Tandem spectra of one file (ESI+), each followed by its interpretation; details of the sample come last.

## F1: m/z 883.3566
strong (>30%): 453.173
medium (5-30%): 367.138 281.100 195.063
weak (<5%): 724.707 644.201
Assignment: Tentative composition C40H60NaO20+. Confidence 0.78. tR 9.7 min.
Peak formulas, by exact mass: m/z 195.063 C8H12NaO4+; m/z 281.100 C12H18NaO6+; m/z 453.173 C20H30NaO10+

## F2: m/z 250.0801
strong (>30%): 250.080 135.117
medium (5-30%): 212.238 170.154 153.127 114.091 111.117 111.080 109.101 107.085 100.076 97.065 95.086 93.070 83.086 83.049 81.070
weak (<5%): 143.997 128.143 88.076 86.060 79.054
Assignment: By mass alone: 114.091 C6H12NO+, 111.080 C7H11O+, 100.076 C5H10NO+, 97.065 C6H9O+, 88.076 C4H10NO+, 86.060 C4H8NO+, 83.049 C5H7O+. tR 8.9 min.

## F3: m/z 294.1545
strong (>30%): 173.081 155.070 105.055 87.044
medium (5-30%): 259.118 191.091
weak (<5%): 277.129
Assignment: [M+NH4]+ of C12H20O7; best candidate, uncertain: 3R-[3R-(3R-Hydroxybutyryloxy)-butyryloxy)buteric acid, CC(O)CC(=O)OC(C)CC(=O)OC(C)CC(=O)O. Class: Carboxylic acids and derivatives. Confidence 0.70. tR 5.0 min.
Chance of each structure for C12H20O7 [M+NH4]+: 3R-[3R-(3R-Hydroxybutyryloxy)-butyryloxy)buteric acid, CC(O)CC(=O)OC(C)CC(=O)OC(C)CC(=O)O (0.70); none of these (0.30)
Peak formulas, by exact mass: m/z 87.044 C4H7O2+; m/z 105.055 C4H9O3+; m/z 155.070 C8H11O3+; m/z 173.081 C8H13O4+; m/z 191.091 C8H15O5+; m/z 259.118 C12H19O6+ (loss of H2O + NH3)

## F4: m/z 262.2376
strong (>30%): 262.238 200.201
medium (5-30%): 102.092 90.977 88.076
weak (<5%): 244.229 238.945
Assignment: [M+H]+ of C14H31NO3; best candidate, uncertain: 2-[2-(2-hydroxyethoxy)ethyl-octylamino]ethanol, CCCCCCCCN(CCO)CCOCCO. Class: Organonitrogen compounds. Confidence 0.69. tR 5.8 min.
Chance of each structure for C14H31NO3 [M+H]+: 2-[2-(2-hydroxyethoxy)ethyl-octylamino]ethanol, CCCCCCCCN(CCO)CCOCCO (0.69); none of these (0.31)
Peak formulas, by exact mass: m/z 88.076 C4H10NO+; m/z 102.092 C5H12NO+; m/z 200.201 C12H26NO+ (loss of C2H6O2); m/z 262.238 C14H32NO3+ precursor

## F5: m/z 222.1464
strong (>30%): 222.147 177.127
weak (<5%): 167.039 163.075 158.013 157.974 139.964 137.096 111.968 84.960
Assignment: Ion formula C11H21NNaO2+; adduct and structure open. Another ion of the same compound would help confirm this. tR 6.3 min.

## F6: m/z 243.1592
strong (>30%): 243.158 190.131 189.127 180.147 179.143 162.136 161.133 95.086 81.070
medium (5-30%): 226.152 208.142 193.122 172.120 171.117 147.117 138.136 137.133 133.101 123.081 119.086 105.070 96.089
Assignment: Ion formula C13H23O4+; adduct and structure open. Class: Fatty Acyls. Confidence 0.99. tR 6.4 min.
Peak formulas, by exact mass: m/z 81.070 C6H9+; m/z 95.086 C7H11+; m/z 105.070 C8H9+; m/z 119.086 C9H11+; m/z 123.081 C8H11O+; m/z 133.101 C10H13+; m/z 137.133 C10H17+; m/z 147.117 C11H15+ (loss of C2H8O4); m/z 161.133 C12H17+ (loss of CH6O4); m/z 171.117 C13H15+ (loss of H8O4); m/z 179.143 C12H19O+ (loss of CH2O2 + H2O); m/z 189.127 C13H17O+ (loss of 3 H2O); m/z 193.122 C12H17O2+ (loss of CH6O2); m/z 243.158 C13H23O4+ precursor

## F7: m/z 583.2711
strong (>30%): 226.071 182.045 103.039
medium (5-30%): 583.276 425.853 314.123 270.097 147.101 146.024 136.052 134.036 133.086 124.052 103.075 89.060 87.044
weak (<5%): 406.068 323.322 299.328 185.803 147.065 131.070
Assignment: By mass alone: 147.101 C7H15O3+, 133.086 C6H13O3+, 103.075 C5H11O2+, 103.039 C4H7O3+, 89.060 C4H9O2+, 87.044 C4H7O2+. tR 7.0 min.

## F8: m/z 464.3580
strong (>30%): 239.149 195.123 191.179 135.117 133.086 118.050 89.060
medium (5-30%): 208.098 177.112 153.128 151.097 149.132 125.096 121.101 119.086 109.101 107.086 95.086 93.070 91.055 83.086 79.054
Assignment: Tentative composition C24H50NO7+. A better scan would help confirm this. Confidence 0.70. tR 9.8 min.
Peak formulas, by exact mass: m/z 79.054 C6H7+; m/z 83.086 C6H11+; m/z 91.055 C7H7+; m/z 93.070 C7H9+; m/z 95.086 C7H11+; m/z 107.086 C8H11+; m/z 109.101 C8H13+; m/z 118.050 C4H8NO3+; m/z 119.086 C9H11+; m/z 121.101 C9H13+; m/z 125.096 C8H13O+; m/z 135.117 C10H15+; m/z 149.132 C11H17+; m/z 151.097 C6H15O4+; m/z 153.128 C10H17O+; m/z 191.179 C14H23+; m/z 195.123 C8H19O5+; m/z 239.149 C10H23O6+

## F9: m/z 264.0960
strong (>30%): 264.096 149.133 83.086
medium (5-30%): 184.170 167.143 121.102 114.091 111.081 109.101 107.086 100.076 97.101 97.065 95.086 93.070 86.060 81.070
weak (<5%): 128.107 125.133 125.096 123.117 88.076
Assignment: By mass alone: 128.107 C7H14NO+, 114.091 C6H12NO+, 111.081 C7H11O+, 109.101 C8H13+, 107.086 C8H11+, 100.076 C5H10NO+, 97.065 C6H9O+, 95.086 C7H11+, 88.076 C4H10NO+, 86.060 C4H8NO+, 83.086 C6H11+, 81.070 C6H9+. tR 9.6 min.

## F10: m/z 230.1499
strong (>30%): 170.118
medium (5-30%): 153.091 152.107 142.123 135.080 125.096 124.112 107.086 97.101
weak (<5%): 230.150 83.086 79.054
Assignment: Ion C10H20N3O3+, likely [M+H]+ of C10H19N3O3; structure open. Confidence 0.72. tR 3.8 min.
Chance of each structure for C10H19N3O3 [M+H]+: NC(=O)CCCCCCCC(=O)NC(N)=O (in silico) (0.19); none of these (0.81)
Peak formulas, by exact mass: m/z 97.101 C7H13+; m/z 107.086 C8H11+; m/z 124.112 C8H14N+; m/z 125.096 C8H13O+; m/z 135.080 C9H11O+ (loss of CH9N3O2); m/z 142.123 C8H16NO+ (loss of C2H4N2O2); m/z 152.107 C9H14NO+ (loss of CH6N2O2); m/z 153.091 C9H13O2+ (loss of CH7N3O); m/z 170.118 C9H16NO2+ (loss of CH4N2O); m/z 230.150 C10H20N3O3+ precursor

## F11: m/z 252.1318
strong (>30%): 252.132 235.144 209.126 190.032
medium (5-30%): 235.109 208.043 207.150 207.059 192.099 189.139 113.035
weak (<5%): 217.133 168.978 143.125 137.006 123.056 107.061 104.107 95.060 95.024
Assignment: Tentative composition C10H19N3NaO3+. A better scan would help confirm this. tR 3.8 min.

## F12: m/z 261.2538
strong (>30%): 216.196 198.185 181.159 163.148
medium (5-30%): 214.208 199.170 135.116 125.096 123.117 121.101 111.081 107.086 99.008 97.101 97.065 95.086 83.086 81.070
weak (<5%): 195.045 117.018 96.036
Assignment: Tentative composition C14H33N2O2+. Confidence 0.53. tR 6.8 min.
Peak formulas, by exact mass: m/z 81.070 C6H9+; m/z 83.086 C6H11+; m/z 95.086 C7H11+; m/z 97.065 C6H9O+; m/z 97.101 C7H13+; m/z 107.086 C8H11+; m/z 111.081 C7H11O+; m/z 121.101 C9H13+; m/z 123.117 C9H15+; m/z 125.096 C8H13O+; m/z 135.116 C10H15+; m/z 198.185 C12H24NO+ (loss of C2H9NO); m/z 216.196 C12H26NO2+ (loss of C2H7N)

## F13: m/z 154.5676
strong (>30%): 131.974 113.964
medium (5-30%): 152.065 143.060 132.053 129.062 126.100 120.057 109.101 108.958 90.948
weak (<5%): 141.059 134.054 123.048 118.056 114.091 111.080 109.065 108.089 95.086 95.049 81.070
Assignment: No annotation. tR 4.1 min.

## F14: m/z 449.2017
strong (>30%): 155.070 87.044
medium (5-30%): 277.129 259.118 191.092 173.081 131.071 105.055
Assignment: [M+H]+ of C20H32O11; best candidate, uncertain: CC(O)CC(=O)OC(C)CC(=O)OC(C)CC(=O)OC(C)CC(=O)OC(C)CC(=O)O. Class: Carboxylic acids and derivatives. Confidence 0.52. tR 7.3 min.
Chance of each structure: CC(O)CC(=O)OC(C)CC(=O)OC(C)CC(=O)OC(C)CC(=O)OC(C)CC(=O)O as [M+H]+ (0.52); CC(O)CC(=O)OC(C)CC(=O)OCC(OC(=O)CC(C)OC(=O)CC(C)O)C(O)CO as [M+H-H2O]+ (0.06); CC(O)CC(=O)OC(C)CC(=O)OCC(O)C(O)COC(=O)CC(C)OC(=O)CC(C)O as [M+H-H2O]+ (0.05); CC(O)CC(=O)OC(C)CC(=O)OC(CO)C(CO)OC(=O)CC(C)OC(=O)CC(C)O as [M+H-H2O]+ (0.05); CC(O)CC(=O)OCC(OC(=O)CC(C)O)C(COC(=O)CC(C)O)OC(=O)CC(C)O as [M+H-H2O]+ (0.04); none of these (0.28)
Peak formulas, by exact mass: m/z 87.044 C4H7O2+; m/z 105.055 C4H9O3+; m/z 131.071 C6H11O3+; m/z 155.070 C8H11O3+; m/z 173.081 C8H13O4+; m/z 191.092 C8H15O5+; m/z 259.118 C12H19O6+; m/z 277.129 C12H21O7+

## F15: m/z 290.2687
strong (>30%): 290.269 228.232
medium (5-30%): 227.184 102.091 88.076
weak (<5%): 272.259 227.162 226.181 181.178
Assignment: Ion C16H36NO3+, likely [M+H]+ of C16H35NO3; structure open. Confidence 0.78. tR 7.4 min.
Chance of each structure for C16H35NO3 [M+H]+: N,N-bis(2-hydroxyethyl)dodecan-1-amine oxide, CCCCCCCCCCCC[N+]([O-])(CCO)CCO (0.23); 2-[decyl-[2-(2-hydroxyethoxy)ethyl]amino]ethanol, CCCCCCCCCCN(CCO)CCOCCO (0.21); 1-[bis(2-hydroxyethyl)amino]dodecan-2-ol, CCCCCCCCCCC(O)CN(CCO)CCO (0.05); none of these (0.51)
Peak formulas, by exact mass: m/z 88.076 C4H10NO+; m/z 102.091 C5H12NO+; m/z 228.232 C14H30NO+ (loss of C2H6O2); m/z 272.259 C16H34NO2+ (loss of H2O); m/z 290.269 C16H36NO3+ precursor

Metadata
MS platform: Q Exactive
Study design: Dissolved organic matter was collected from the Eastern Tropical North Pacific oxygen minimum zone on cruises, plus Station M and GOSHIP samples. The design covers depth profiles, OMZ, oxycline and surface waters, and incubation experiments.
Sample metadata: run type: blank; method: C18 reverse phase, Q Exactive, positive ESI
Project: Lab ETNP 2017 and 2018
Tags: DOM, marine metabolomes
Accession: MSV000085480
